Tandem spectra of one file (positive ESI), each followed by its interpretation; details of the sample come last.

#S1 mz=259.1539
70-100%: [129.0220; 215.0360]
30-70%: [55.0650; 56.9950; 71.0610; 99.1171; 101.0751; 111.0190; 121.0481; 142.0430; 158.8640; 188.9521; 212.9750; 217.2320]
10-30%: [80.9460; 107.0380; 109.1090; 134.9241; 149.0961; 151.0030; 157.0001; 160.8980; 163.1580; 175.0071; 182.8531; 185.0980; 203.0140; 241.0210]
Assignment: Unknown. Observed at 3547 s.

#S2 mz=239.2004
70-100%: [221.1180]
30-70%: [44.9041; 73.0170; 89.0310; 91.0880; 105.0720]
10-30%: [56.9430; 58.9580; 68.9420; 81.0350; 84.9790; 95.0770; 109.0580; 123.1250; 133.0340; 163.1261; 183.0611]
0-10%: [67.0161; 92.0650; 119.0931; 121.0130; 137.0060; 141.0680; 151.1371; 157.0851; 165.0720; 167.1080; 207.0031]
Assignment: Ion formula probably C15H27O2+. Some main peaks are unassigned, so the spectrum may be mixed. Observed at 3547 s.

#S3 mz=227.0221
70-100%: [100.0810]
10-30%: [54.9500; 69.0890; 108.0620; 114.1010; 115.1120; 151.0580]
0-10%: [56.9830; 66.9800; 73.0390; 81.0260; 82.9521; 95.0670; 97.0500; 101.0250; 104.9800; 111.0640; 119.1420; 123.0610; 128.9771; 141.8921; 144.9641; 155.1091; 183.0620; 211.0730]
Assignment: Unknown. Observed at 3547 s.

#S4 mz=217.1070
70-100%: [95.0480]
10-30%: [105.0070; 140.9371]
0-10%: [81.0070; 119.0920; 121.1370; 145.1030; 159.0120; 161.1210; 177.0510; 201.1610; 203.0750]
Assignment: Ion formula probably C10H17O5+. This ion alone may not settle the call. Observed at 3547 s.
Peak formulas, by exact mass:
m/z 95.0480 C6H7O+

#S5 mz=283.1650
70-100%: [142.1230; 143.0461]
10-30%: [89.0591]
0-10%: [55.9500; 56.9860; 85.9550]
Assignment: Ion formula probably C14H23N2O4+. This scan alone may not settle the call. Observed at 3548 s.
Structure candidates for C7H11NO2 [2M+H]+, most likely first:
1-morpholin-4-ylprop-2-en-1-one, C=CC(=O)N1CCOCC1: 0.24
not listed: 0.76
Peak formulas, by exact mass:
m/z 142.1230 C8H16NO+

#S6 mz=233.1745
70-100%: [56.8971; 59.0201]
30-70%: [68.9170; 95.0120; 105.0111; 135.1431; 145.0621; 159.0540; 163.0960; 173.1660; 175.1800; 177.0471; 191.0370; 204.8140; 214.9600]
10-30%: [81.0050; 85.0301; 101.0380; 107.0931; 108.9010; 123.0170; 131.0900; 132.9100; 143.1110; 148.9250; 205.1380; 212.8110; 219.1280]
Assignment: No confident match or formula. Observed at 3548 s.

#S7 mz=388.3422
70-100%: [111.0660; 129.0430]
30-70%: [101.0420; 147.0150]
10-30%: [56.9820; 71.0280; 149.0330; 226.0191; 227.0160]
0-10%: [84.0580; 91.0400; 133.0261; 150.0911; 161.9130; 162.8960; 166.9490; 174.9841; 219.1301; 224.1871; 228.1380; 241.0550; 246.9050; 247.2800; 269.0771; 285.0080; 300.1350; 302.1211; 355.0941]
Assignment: Ion formula probably C22H46NO4+. This scan alone may not settle the call. Some main peaks are unassigned, so the spectrum may be mixed. Observed at 3548 s.

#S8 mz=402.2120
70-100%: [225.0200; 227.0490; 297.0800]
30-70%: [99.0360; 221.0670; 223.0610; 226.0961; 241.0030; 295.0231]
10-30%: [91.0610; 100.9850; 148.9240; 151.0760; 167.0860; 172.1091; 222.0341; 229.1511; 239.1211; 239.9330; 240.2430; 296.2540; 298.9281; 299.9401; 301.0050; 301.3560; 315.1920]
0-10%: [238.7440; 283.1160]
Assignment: Likely siloxane background ion. This scan alone may not settle the call. Observed at 3548 s.

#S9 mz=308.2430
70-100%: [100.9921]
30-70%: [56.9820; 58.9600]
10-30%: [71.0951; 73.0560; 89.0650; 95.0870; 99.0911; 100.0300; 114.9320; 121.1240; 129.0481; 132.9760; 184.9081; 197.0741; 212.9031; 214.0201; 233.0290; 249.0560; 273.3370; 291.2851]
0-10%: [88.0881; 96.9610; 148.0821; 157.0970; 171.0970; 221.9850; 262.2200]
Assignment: Not annotated. Observed at 3548 s.

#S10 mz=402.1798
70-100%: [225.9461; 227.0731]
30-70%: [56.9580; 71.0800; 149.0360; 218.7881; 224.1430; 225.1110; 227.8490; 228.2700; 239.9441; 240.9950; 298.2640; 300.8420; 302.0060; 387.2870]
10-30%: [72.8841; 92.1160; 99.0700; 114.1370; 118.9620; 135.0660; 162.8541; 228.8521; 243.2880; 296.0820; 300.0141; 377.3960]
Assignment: Not annotated. Observed at 3549 s.

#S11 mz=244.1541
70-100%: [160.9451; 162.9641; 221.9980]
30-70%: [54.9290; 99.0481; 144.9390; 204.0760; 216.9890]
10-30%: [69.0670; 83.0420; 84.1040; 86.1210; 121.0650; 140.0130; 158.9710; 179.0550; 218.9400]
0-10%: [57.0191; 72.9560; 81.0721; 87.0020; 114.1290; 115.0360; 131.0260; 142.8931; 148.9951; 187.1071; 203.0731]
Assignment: Ion formula probably C12H22NO4+. This scan alone may not settle the call. Some main peaks are unassigned, so the spectrum may be mixed. Observed at 3549 s.

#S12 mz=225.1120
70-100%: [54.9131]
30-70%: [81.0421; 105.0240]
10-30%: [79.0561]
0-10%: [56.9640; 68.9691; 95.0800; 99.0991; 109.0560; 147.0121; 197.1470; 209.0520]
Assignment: Composition C12H17O4+; not identified further. This scan alone may not settle the call. Some main peaks are unassigned, so the spectrum may be mixed. Observed at 3549 s.

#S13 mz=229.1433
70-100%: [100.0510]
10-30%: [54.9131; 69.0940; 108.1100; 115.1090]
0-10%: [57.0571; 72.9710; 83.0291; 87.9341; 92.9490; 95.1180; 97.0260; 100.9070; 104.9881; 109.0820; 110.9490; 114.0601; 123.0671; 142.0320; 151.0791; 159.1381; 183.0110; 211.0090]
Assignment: Ion formula probably C12H21O4+. Observed at 3549 s.

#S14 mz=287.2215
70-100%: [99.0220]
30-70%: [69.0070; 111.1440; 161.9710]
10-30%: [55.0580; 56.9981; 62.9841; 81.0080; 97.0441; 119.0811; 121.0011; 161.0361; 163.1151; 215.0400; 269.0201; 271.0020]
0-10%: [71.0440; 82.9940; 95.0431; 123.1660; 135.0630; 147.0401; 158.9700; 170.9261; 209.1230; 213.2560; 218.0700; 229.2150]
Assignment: Ion formula probably C16H31O4+. Some main peaks are unassigned, so the spectrum may be mixed. Observed at 3549 s.

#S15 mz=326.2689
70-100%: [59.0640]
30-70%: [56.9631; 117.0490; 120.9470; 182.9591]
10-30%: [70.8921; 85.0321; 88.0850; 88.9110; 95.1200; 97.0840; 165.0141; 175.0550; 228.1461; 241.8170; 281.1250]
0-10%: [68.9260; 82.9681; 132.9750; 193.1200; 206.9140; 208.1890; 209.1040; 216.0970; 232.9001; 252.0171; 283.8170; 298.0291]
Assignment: Ion formula probably C19H36NO3+. Some main peaks are unassigned, so the spectrum may be mixed. Observed at 3549 s.

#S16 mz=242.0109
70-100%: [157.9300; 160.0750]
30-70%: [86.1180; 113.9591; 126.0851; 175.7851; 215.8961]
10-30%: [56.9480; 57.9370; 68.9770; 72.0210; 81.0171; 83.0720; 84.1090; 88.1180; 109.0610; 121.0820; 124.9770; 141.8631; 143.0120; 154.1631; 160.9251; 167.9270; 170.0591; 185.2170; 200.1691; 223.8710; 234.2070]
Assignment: Unassigned. Observed at 3549 s.

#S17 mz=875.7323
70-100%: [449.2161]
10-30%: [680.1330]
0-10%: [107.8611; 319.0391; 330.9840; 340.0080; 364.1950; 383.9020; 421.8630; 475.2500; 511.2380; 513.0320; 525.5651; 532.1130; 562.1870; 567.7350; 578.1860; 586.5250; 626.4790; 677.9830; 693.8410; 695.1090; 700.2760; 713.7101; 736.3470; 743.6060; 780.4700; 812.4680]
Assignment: Ion formula probably C52H100NaO8+. This ion alone may not settle the call. Observed at 3549 s.

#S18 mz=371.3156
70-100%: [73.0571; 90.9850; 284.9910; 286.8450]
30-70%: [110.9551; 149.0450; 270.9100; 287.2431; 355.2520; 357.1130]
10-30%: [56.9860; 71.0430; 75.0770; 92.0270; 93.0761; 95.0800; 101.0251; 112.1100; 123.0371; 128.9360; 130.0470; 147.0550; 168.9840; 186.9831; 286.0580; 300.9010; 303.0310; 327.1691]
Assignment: Ion formula probably C22H43O4+. This scan alone may not settle the call. Some main peaks are unassigned, so the spectrum may be mixed. Observed at 3549 s.

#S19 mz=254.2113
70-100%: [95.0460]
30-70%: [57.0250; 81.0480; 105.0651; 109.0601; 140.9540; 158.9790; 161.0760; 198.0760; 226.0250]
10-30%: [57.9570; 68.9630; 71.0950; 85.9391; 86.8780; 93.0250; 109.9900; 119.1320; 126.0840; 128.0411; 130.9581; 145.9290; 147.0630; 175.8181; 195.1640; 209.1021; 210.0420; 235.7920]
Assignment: Ion formula probably C15H28NO2+. Some main peaks are unassigned, so the spectrum may be mixed. Observed at 3549 s.

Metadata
Source: Homo sapiens
Mass spectrometer: Orbitrap Eclipse
Preparation in this study: NIST SRM 1950 plasma lipid extract, capillary nanoLC, nanoelectrospray, Orbitrap Eclipse; data-dependent MS/MS acquired in Orbitrap or linear ion trap.
Method: MS/MS in quadrupole linear ion trap
Material: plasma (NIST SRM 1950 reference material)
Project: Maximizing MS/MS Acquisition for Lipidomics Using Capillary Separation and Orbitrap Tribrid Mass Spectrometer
